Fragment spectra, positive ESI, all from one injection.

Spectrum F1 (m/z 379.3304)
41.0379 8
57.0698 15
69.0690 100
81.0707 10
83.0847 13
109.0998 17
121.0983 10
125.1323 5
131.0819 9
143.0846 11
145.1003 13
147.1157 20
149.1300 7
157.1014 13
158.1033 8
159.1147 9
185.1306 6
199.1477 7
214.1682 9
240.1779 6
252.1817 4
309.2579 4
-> Tentative formulas, best first: C23H43N2O2+ 0.52. If right, neutral C23H42N2O2, [M+H]+. If C23H43N2O2+: peaks explained: 199.1477 C15H19+, 157.1014 C12H13+, 147.1157 C11H15+, 145.1003 C11H13+, 143.0846 C11H11+, 131.0819 C5H11N2O2+, 125.1323 C9H17+, 83.0847 C6H11+, 81.0707 C6H9+, 69.0690 C5H9+, 57.0698 C4H9+, 41.0379 C3H5+. It comes off at 10.4 min.

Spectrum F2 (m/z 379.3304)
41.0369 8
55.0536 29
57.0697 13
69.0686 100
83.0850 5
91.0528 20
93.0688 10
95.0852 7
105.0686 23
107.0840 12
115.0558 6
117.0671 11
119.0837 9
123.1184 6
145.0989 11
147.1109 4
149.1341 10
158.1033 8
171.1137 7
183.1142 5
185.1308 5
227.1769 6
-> By mass alone: 95.0852 C7H11+, 83.0850 C6H11+, 57.0697 C4H9+, 55.0536 C4H7+. It comes off at 10.4 min.

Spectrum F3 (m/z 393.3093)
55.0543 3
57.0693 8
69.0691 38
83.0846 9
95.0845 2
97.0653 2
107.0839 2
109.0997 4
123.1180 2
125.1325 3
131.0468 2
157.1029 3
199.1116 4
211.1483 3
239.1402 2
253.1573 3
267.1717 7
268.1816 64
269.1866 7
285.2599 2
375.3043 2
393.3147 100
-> Tentative formulas, best first: C23H41N2O3+ 0.33. By mass alone: 83.0846 C6H11+, 69.0691 C5H9+, 57.0693 C4H9+. It comes off at 10.4 min.

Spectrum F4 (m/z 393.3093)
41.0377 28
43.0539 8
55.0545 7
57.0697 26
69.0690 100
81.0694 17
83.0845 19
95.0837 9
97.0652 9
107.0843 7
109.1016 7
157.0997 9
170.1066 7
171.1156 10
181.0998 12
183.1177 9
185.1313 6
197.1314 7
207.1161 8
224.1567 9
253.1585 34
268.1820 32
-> Tentative formulas, best first: C23H41N2O3+ 0.40. By mass alone: 109.1016 C8H13+, 97.0652 C6H9O+, 83.0845 C6H11+, 81.0694 C6H9+, 69.0690 C5H9+, 57.0697 C4H9+, 55.0545 C4H7+, 43.0539 C3H7+, 41.0377 C3H5+. It comes off at 10.4 min.

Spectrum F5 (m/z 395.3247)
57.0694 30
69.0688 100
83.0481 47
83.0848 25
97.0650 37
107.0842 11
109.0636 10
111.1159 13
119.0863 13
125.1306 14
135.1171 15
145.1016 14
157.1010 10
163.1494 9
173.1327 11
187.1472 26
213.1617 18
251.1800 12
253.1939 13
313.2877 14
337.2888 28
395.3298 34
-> Tentative formulas, best first: C23H43N2O3+ 0.29. By mass alone: 173.1327 C13H17+, 157.1010 C12H13+, 145.1016 C11H13+, 135.1171 C10H15+, 119.0863 C9H11+, 111.1159 C8H15+, 97.0650 C6H9O+, 83.0848 C6H11+, 69.0688 C5H9+, 57.0694 C4H9+. It comes off at 10.4 min.

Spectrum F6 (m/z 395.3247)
41.0371 16
55.0539 16 C4H7+
57.0692 20 C4H9+
67.0545 6 C5H7+
69.0690 100 C5H9+
81.0693 11 C6H9+
83.0485 67 C5H7O+
83.0849 8 C6H11+
93.0690 6 C7H9+
95.0857 14 C7H11+
97.0650 53 C6H9O+
105.0685 5
107.0839 5
109.1000 13 C8H13+
119.0867 17
121.1016 6 C9H13+
131.0842 7 C10H11+
133.1005 17 C10H13+
141.0669 11
143.0835 6
145.0982 11
157.1011 6 C12H13+
-> Best ion formula, uncertain: C23H43N2O3+. A better scan would help confirm this. Confidence 0.74. It comes off at 10.4 min.

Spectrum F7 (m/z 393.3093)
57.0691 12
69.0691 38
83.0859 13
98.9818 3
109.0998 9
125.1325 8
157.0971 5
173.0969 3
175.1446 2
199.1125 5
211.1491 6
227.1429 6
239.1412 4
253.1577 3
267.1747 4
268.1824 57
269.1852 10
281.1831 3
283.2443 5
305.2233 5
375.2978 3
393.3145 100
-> Tentative formulas, best first: C23H41N2O3+ 0.87. If right, neutral C23H40N2O3, [M+H]+. If C23H41N2O3+: fragments: 375.2978 C23H39N2O2+, 305.2233 C18H29N2O2+, 211.1491 C16H19+, 199.1125 C14H15O+, 175.1446 C8H19N2O2+, 173.0969 C12H13O+, 157.0971 C7H13N2O2+, 125.1325 C9H17+, 83.0859 C6H11+, 69.0691 C5H9+, 57.0691 C4H9+. It comes off at 10.4 min.

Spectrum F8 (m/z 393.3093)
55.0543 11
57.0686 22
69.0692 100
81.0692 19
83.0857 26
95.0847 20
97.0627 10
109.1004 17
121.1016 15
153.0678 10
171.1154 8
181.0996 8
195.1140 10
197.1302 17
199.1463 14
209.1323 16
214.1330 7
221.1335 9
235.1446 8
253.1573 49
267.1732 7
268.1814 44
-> By mass alone: 121.1016 C9H13+, 109.1004 C8H13+, 95.0847 C7H11+, 83.0857 C6H11+, 81.0692 C6H9+, 69.0692 C5H9+, 55.0543 C4H7+. It comes off at 10.4 min.

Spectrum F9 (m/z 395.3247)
69.0708 3 C5H9+
70.0738 2
83.0481 2 C5H7O+
83.0858 6 C6H11+
97.0649 4 C6H9O+
111.1154 2
119.0852 2 C9H11+
125.1328 4 C9H17+
179.1788 2 C13H23+
187.1442 4 C9H19N2O2+
213.1679 3
217.1934 2 C16H25+
225.1601 2 C12H21N2O2+
229.1934 1
269.1895 11
297.2212 2
313.2477 1 C17H33N2O3+ (loss of C6H10)
313.2882 4
325.2560 2
337.2867 20 C20H37N2O2+ (loss of C3H6O)
377.3210 5
395.3290 100 C23H43N2O3+ (precursor)
-> Best ion formula, uncertain: C23H43N2O3+. A better scan would help confirm this. Confidence 0.84. It comes off at 10.4 min.

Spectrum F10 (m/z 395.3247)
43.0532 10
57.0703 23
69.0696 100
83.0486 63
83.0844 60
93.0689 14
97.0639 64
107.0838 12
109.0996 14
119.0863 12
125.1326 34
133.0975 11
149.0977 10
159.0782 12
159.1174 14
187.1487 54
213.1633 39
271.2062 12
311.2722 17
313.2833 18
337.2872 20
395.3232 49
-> Tentative formulas, best first: C23H43N2O3+ 0.43. By mass alone: 159.1174 C12H15+, 125.1326 C9H17+, 119.0863 C9H11+, 83.0844 C6H11+, 69.0696 C5H9+, 57.0703 C4H9+, 43.0532 C3H7+. It comes off at 10.4 min.

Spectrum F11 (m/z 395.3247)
55.0535 15 C4H7+
57.0686 11
67.0538 16 C5H7+
69.0690 100 C5H9+
81.0696 9 C6H9+
83.0485 36 C5H7O+
83.0848 23 C6H11+
91.0529 7
95.0865 8 C7H11+
97.0639 35 C6H9O+
107.0863 17 C8H11+
111.1160 4
119.0842 15 C9H11+
131.0853 8 C10H11+
133.1029 7
135.0807 4 C9H11O+
143.0850 5 C11H11+
145.1015 14 C11H13+
157.1011 8 C12H13+
161.0941 5
183.1137 6 C9H15N2O2+
337.2830 5 C20H37N2O2+ (loss of C3H6O)
-> Best ion formula, uncertain: C23H43N2O3+. A better scan would help confirm this. Confidence 0.82. It comes off at 10.4 min.

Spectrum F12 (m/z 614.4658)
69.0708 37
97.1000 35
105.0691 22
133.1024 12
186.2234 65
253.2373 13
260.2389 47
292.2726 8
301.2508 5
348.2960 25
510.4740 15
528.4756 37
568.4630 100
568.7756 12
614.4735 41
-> Neutral losses: CH2O2 to 568.4630. By mass alone: 105.0691 C8H9+, 97.1000 C7H13+, 69.0708 C5H9+. It comes off at 10.4 min.

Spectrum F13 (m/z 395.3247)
69.0693 100 C5H9+
83.0479 24
83.0850 23 C6H11+
95.0837 14
97.0651 38 C6H9O+
109.0999 30 C8H13+
119.0836 15
123.1163 16 C9H15+
125.1306 13
161.1334 13
175.1123 10 C12H15O+
177.1252 14
187.1454 18
189.1598 13 C9H21N2O2+
213.1612 28
229.1972 11
259.2348 10
269.1895 19
296.2090 11 C16H28N2O3+•
337.2901 13
377.3172 21 C23H41N2O2+ (loss of H2O)
395.3247 44 C23H43N2O3+ (precursor)
-> Best ion formula, uncertain: C23H43N2O3+. A better scan would help confirm this. Confidence 0.85. It comes off at 10.4 min.

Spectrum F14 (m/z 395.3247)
41.0375 27 C3H5+
55.0537 32 C4H7+
57.0694 28 C4H9+
60.0439 9 C2H6NO+
69.0695 100 C5H9+
81.0691 16 C6H9+
83.0481 79 C5H7O+
91.0527 19
93.0687 31 C7H9+
95.0839 12
97.0650 62 C6H9O+
107.0867 11
109.0995 9
119.0859 23 C9H11+
121.0638 13 C8H9O+
131.0862 10 C10H11+
135.0766 7 C4H11N2O3+
143.0822 20 C6H11N2O2+
156.0715 13
157.1003 12 C12H13+
192.0887 10
214.1725 8
-> Best ion formula, uncertain: C23H43N2O3+. A better scan would help confirm this. Confidence 0.83. It comes off at 10.4 min.

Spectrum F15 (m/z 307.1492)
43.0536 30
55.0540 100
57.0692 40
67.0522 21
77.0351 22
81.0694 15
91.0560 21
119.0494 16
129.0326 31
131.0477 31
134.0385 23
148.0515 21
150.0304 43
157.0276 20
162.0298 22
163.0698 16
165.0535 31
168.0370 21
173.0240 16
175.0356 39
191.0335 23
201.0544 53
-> By mass alone: 81.0694 C6H9+, 57.0692 C4H9+, 55.0540 C4H7+, 43.0536 C3H7+. It comes off at 10.5 min.

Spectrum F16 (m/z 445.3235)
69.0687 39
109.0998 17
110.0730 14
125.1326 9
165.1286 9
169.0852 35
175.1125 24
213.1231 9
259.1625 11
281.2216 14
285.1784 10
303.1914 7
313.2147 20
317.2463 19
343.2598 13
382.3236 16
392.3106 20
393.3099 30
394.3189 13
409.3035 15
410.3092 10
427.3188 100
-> Neutral losses: 2 H2O to 409.3035. By mass alone: 125.1326 C9H17+. It comes off at 10.5 min.

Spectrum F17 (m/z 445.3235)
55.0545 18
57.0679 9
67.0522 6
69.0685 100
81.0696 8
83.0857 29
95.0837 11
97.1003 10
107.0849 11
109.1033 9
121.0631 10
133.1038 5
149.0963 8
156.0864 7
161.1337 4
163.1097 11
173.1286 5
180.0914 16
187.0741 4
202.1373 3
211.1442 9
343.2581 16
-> By mass alone: 149.0963 C10H13O+, 107.0849 C8H11+, 97.1003 C7H13+, 83.0857 C6H11+, 81.0696 C6H9+, 55.0545 C4H7+. It comes off at 10.5 min.

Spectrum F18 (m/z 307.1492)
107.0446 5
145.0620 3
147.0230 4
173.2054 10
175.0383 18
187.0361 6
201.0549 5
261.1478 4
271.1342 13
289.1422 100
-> Unassigned. It comes off at 10.5 min.

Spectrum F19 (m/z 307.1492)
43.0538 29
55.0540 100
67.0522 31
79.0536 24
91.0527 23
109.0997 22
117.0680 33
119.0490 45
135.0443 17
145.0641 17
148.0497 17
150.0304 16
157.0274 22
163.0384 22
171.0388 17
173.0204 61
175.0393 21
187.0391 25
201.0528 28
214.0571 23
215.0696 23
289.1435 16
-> By mass alone: 79.0536 C6H7+, 55.0540 C4H7+, 43.0538 C3H7+. It comes off at 10.5 min.

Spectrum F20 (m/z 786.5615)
184.0702 4
245.2283 4
263.2314 2
311.8828 1
313.2712 13 C19H37O3+
331.2861 2 C22H37NO+•
337.2728 11 C21H37O3+
352.1176 3
375.2495 3
421.2485 5 C24H38O4P+
575.5078 5
593.5114 9 C37H69O5+
594.5131 1
601.5179 2 C39H69O4+
752.4218 3
786.5723 100 C43H81NO9P+ (precursor)
-> Best ion formula, uncertain: C43H81NO9P+. Confidence 0.74. It comes off at 10.5 min.
Possible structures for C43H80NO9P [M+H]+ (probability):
- CCCCCC=CCC=CCCCCCCCC(=O)OC(COC(=O)CCCCCCCCCCCCCCC)COP(=O)(O)OCCNC(=O)CCC, p=0.18
- other, p=0.82

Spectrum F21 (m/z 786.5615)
88.0731 5
123.1147 5
159.1172 6 C12H15+
184.0742 5
185.0774 9
239.2360 5 C16H31O+
245.2245 8 C18H29+
263.2327 11
313.2737 100 C19H37O3+
314.2772 5
331.2864 11 C22H37NO+•
337.2720 100 C21H37O3+
339.2216 9
339.2853 6
379.3311 5 C21H48O3P+
430.3270 7
481.2494 4
513.2999 6 C27H46O7P+
575.5015 81 C37H67O4+
576.5057 7
601.5115 13
602.5276 6
-> Best ion formula, uncertain: C43H81NO9P+. A better scan would help confirm this. Confidence 0.72. It comes off at 10.5 min.
Possible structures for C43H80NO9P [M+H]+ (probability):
- CCCCCC=CCC=CCCCCCCCC(=O)OC(COC(=O)CCCCCCCCCCCCCCC)COP(=O)(O)OCCNC(=O)CCC, p=0.11
- other, p=0.89

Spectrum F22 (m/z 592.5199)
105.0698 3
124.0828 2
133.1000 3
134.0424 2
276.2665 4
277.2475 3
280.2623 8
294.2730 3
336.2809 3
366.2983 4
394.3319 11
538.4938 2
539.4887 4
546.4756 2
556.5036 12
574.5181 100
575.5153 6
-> Reads as inorganic or metal-containing ion. Confidence 0.80. It comes off at 10.5 min.

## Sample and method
Organism: Penicillium atrosanguineum
MS platform: 6545 Q-TOF LC/MS
Preparation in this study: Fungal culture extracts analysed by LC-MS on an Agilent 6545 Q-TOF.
Project: Phoenicin switch: Penicillium atrosanguineum on various growth media
Tags: Penicillium, atrosanguineum, carbon-sources
Accession: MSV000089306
